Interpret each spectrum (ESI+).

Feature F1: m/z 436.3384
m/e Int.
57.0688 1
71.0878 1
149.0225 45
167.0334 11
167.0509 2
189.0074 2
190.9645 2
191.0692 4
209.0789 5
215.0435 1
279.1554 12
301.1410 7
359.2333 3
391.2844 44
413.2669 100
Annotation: Ion formula C26H46NO4+; adduct and structure open. This scan alone may not settle the call. RT 457 s.

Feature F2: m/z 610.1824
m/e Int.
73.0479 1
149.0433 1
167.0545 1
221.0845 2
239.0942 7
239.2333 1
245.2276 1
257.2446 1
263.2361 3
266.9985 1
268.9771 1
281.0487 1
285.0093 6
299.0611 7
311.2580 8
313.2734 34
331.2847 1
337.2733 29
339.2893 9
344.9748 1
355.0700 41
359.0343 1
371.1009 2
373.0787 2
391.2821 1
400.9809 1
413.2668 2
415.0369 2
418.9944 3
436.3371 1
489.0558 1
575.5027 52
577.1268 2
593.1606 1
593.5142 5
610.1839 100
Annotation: Reads as siloxane background ion. RT 458 s.

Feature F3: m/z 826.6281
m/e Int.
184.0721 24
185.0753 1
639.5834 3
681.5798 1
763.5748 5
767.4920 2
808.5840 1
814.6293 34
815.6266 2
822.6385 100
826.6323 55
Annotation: Tentative composition C47H89NO8P+. This scan alone may not settle the call. RT 459 s.

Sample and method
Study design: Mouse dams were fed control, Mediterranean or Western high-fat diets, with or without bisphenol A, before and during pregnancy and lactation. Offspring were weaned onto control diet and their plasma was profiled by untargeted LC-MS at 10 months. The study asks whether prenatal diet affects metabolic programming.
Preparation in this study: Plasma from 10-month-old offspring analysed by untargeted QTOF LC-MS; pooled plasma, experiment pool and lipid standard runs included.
Run type: pooled QC
Data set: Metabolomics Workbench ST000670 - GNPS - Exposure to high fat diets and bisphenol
